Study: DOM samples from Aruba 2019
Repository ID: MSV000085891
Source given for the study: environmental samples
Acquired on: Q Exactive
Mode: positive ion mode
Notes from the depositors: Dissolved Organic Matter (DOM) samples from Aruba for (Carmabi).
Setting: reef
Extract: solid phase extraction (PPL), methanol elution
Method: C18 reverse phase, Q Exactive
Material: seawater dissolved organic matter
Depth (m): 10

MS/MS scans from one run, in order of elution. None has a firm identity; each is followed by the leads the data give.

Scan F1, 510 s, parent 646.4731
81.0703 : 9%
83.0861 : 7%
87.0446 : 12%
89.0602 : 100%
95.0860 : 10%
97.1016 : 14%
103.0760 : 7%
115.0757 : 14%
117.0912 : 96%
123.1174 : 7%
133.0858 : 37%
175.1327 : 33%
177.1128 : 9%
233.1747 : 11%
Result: Fragments: 117.0912 C6H13O2+, 89.0602 C4H9O2+. [M+NH4]+ of C31H64O12; a weak lead is CCCCCCCCCOCCOCCOCCOCCOCCOCCOCCOCCOCCOCCOCCO or something close to it.

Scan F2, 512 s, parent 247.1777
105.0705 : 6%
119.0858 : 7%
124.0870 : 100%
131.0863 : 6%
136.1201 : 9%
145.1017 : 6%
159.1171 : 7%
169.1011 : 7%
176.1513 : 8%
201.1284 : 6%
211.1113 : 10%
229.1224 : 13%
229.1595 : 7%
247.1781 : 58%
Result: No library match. No confident formula.

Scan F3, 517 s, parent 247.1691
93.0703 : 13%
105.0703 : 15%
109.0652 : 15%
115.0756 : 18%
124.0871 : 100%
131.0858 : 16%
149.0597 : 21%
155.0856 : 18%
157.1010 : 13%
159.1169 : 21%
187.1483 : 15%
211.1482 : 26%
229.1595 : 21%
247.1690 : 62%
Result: Main product ions: 229.1595 C16H21O+, 211.1482 C16H19+, 159.1169 C12H15+, 149.0597 C9H9O2+, 131.0858 C10H11+, 115.0756 C6H11O2+. Ion formula C16H23O2+; adduct and structure open.

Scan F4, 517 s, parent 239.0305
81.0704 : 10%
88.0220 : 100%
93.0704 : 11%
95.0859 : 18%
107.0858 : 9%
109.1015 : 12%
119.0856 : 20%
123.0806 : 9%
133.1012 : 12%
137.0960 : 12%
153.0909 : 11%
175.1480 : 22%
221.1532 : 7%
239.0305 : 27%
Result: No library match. Ranked ion formulas (unconfirmed): C10H11N2OS2+ 0.72. The first would be C10H10N2OS2 as [M+H]+. Assuming C10H11N2OS2+: fragment formulas: 119.0856 C9H11+, 93.0704 C7H9+, 88.0220 C3H6NS+.

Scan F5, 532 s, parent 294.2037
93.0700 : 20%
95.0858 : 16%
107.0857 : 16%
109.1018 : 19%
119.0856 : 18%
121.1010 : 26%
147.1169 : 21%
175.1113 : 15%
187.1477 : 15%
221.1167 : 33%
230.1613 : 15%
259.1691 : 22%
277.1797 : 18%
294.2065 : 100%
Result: Ion C15H29NNaO3+, likely [M+Na]+ of C15H29NO3; structure open. Another ion of the same compound would help confirm this.

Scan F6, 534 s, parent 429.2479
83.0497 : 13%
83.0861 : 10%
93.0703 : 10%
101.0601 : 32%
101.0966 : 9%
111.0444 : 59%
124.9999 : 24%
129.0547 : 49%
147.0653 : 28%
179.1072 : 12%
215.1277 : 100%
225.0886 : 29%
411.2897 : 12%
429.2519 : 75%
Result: The ion at 215.1277 would be the monomer if this is a proton-bound dimer. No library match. Ranked ion formulas (unconfirmed): C22H37O8+ 0.73. Assuming C22H37O8+: peaks explained: 215.1277 C11H19O4+, 129.0547 C6H9O3+, 111.0444 C6H7O2+.

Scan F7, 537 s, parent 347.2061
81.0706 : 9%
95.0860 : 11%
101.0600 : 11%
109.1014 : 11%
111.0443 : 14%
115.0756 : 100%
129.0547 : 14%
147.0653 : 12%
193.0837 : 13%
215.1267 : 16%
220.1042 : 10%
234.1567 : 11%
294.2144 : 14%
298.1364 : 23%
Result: Assigned ions: 147.0653 C6H11O4+, 129.0547 C6H9O3+, 115.0756 C6H11O2+, 111.0443 C6H7O2+, 109.1014 C8H13+, 95.0860 C7H11+. Ion C17H31O7+, likely [M+H]+ of C17H30O7; structure open.

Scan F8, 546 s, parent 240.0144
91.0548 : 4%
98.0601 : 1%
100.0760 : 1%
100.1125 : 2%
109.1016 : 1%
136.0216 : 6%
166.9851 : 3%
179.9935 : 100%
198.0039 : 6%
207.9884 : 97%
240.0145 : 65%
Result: Main product ions: 207.9884 C9H6NOS2+, 198.0039 C8H8NOS2+, 179.9935 C8H6NS2+, 136.0216 C7H6NS+, 91.0548 C7H7+. [M+H]+ of C10H9NO2S2, probably methyl 2-(1,3-benzothiazol-2-ylsulfanyl)acetate, COC(=O)CSc1nc2ccccc2s1. Class: Benzothiazoles.
Ranked candidates for C10H9NO2S2 [M+H]+: methyl 2-(1,3-benzothiazol-2-ylsulfanyl)acetate, COC(=O)CSc1nc2ccccc2s1, p=0.80 | none of these, p=0.20

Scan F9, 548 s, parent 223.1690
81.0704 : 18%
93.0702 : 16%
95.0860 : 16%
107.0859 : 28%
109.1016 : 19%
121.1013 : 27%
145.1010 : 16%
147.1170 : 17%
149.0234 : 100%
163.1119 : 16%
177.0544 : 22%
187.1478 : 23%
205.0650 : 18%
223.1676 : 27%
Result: Fragments: 187.1478 C14H19+, 121.1013 C9H13+, 109.1016 C8H13+, 107.0859 C8H11+. Ion formula C14H23O2+; adduct and structure open.

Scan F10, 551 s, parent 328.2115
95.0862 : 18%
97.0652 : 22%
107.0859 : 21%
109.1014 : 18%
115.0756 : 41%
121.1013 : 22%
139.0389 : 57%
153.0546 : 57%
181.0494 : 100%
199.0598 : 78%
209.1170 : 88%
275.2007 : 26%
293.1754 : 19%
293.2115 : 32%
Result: Ion C17H30NO5+, likely [M+NH4]+ of C17H26O5; structure open. This scan alone may not settle the call.

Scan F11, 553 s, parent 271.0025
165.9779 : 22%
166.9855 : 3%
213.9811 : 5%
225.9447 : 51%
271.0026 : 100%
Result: Likely inorganic or metal-containing ion.

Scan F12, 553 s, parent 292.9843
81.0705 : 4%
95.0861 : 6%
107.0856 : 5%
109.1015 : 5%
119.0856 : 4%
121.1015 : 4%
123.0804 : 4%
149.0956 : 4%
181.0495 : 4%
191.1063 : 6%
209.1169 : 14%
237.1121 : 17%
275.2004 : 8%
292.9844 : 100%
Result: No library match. No confident formula.

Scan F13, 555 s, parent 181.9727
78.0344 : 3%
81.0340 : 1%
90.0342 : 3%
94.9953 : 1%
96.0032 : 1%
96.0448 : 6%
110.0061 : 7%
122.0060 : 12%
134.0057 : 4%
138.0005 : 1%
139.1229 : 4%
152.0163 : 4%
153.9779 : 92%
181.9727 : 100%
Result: Peaks explained: 153.9779 C6H4NS2+, 134.0057 C7H4NS+, 122.0060 C6H4NS+, 110.0061 C5H4NS+. Ion C7H4NOS2+, likely [M+H]+ of C7H3NOS2; structure open.

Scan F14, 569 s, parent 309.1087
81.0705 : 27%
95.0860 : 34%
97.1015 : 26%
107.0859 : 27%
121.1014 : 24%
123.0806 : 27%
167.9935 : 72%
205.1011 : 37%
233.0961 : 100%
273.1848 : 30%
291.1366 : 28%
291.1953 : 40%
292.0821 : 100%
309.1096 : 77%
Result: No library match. No confident formula. Precursor loses NH3 to 292.0821. By mass alone: 123.0806 C8H11O+, 107.0859 C8H11+, 95.0860 C7H11+.

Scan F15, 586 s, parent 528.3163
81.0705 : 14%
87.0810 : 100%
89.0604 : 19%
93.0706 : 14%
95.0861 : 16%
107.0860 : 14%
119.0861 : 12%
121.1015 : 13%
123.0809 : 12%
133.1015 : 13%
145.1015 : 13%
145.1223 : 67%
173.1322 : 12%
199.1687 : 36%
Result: Ion formula probably C27H46NO9+. Another ion of the same compound would help confirm this.

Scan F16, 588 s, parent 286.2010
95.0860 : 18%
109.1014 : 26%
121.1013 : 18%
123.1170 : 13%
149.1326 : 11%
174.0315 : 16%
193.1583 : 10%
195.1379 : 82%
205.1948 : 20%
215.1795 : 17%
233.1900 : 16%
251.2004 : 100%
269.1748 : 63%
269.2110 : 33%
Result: Peaks explained: 269.1748 C15H25O4+, 195.1379 C12H19O2+, 109.1014 C8H13+. Ion C15H28NO4+, likely [M+NH4]+ of C15H24O4; structure open.

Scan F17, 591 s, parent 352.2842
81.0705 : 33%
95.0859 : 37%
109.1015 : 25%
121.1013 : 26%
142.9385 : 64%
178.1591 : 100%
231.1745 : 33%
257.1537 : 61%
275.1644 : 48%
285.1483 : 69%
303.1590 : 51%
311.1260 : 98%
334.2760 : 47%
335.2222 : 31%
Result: Peaks explained: 178.1591 C12H20N+, 95.0859 C7H11+. Ion formula C21H38NO3+; adduct and structure open.

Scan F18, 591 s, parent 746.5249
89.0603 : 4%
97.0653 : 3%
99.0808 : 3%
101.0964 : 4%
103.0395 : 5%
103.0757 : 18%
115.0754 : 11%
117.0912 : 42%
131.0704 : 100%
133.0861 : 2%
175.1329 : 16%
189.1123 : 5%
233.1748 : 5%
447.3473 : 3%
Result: Peaks explained: 175.1329 C9H19O3+, 131.0704 C6H11O3+, 117.0912 C6H13O2+, 103.0757 C5H11O2+. Ion C36H76NO14+, likely [M+NH4]+ of C36H72O14; structure open.
Ranked candidates for C36H72O14 [M+NH4]+: CC(O)COC(C)COC(C)COC(C)COC(C)COC(C)COC(C)COC(C)COC(C)COC(C)COC(C)COC(C)C(=O)O (in silico), p=0.10 | CC(O)COC(C)COC(C)COC(C)COC(C)COC(C)COC(C)COC(C)COC(C)COC(C)COC(C)COCCC(=O)O, p=0.05 | none of these, p=0.85

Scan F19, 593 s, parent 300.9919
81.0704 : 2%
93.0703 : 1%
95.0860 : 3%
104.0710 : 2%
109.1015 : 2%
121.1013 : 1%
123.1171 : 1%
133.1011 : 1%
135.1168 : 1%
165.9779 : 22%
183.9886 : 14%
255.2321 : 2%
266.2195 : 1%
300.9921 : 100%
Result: Ion formula probably C14H9N2S3+. The call may need more than this one scan.
Ranked candidates for C14H8N2S3 [M+H]+: 2-(1,3-benzothiazol-2-ylsulfanyl)-1,3-benzothiazole, c1ccc2sc(Sc3nc4ccccc4s3)nc2c1, p=0.05 | 1-isothiocyanato-4-(4-isothiocyanatophenyl)sulfanylbenzene, S=C=Nc1ccc(Sc2ccc(N=C=S)cc2)cc1, p=0.05 | none of these, p=0.90

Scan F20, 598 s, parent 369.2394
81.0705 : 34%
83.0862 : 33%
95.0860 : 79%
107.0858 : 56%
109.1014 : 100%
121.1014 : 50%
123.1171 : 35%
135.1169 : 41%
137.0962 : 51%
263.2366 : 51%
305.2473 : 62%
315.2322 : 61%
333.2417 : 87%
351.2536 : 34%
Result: Fragment formulas: 109.1014 C8H13+, 95.0860 C7H11+. Ion C22H34NaO3+, likely [M+Na]+ of C22H34O3; structure open.

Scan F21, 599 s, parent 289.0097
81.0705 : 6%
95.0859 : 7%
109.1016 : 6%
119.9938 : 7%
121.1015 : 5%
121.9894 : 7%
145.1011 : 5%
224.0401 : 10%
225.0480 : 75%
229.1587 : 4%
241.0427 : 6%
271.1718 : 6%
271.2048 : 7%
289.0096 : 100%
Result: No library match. Ranked ion formulas (unconfirmed): C13H9N2O2S2+ 0.13.

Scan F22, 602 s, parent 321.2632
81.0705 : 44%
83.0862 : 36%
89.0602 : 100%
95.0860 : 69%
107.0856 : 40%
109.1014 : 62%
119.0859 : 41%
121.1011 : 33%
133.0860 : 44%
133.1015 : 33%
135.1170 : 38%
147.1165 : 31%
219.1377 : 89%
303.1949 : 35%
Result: Ion C17H37O5+, likely [M+H]+ of C17H36O5; structure open. Class: Organooxygen compounds. This scan alone may not settle the call.
Ranked candidates for C17H36O5 [M+H]+: 2-[2-[2-(2-nonoxyethoxy)ethoxy]ethoxy]ethanol, CCCCCCCCCOCCOCCOCCOCCO, p=0.18 | none of these, p=0.82

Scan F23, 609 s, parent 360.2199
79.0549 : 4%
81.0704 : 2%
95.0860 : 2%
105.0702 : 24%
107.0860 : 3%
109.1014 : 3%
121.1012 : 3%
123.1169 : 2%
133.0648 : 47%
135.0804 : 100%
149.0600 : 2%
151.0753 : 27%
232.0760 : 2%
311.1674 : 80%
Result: Ion C18H34NO4S+, likely [M+NH4]+ of C18H30O4S; structure open.

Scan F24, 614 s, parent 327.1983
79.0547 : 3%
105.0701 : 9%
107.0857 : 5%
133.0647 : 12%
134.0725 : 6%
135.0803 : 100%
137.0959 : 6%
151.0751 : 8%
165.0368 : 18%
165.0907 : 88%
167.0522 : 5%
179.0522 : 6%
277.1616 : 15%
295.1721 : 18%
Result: Main product ions: 165.0907 C10H13O2+, 135.0803 C9H11O+. Ion C18H31O3S+, likely [M+H]+ of C18H30O3S; structure open.

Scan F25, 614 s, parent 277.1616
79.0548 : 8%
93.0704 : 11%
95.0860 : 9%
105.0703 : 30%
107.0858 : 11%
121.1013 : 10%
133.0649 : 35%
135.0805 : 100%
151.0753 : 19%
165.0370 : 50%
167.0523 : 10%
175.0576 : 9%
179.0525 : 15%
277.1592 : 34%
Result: Ion formula probably C17H25OS+. This scan alone may not settle the call.

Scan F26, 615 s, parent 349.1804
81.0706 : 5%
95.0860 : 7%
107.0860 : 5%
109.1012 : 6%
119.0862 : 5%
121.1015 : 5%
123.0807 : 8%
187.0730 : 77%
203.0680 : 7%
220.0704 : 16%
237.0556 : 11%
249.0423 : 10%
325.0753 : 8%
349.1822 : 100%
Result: Peaks explained: 237.0556 C10H14NaO3S+, 203.0680 C10H12NaO3+, 187.0730 C10H12NaO2+, 123.0807 C8H11O+. Ion formula probably C18H30NaO3S+.

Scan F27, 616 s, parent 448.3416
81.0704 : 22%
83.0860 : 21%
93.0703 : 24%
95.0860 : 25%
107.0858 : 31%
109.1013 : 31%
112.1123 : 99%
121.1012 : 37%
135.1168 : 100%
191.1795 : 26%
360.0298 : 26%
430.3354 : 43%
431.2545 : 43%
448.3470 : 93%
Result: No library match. No confident formula. By mass alone: 135.1168 C10H15+, 121.1012 C9H13+, 112.1123 C7H14N+.

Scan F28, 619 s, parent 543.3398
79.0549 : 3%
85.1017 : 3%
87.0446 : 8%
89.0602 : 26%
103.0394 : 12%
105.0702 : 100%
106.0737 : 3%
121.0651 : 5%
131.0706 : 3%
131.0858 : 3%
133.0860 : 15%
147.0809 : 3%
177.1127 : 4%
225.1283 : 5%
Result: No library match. No confident formula. By mass alone: 133.0860 C6H13O3+, 105.0702 C8H9+, 89.0602 C4H9O2+. Possible markers: 133.0860 (polyethylene glycol unit), 89.0602 (polyethylene glycol unit).

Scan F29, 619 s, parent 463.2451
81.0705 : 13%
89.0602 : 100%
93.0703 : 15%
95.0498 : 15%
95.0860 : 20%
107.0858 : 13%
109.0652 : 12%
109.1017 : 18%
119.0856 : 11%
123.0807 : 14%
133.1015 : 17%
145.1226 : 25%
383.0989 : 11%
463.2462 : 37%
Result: Ion C24H40KO6+, likely [M+K]+ of C24H40O6; structure open.
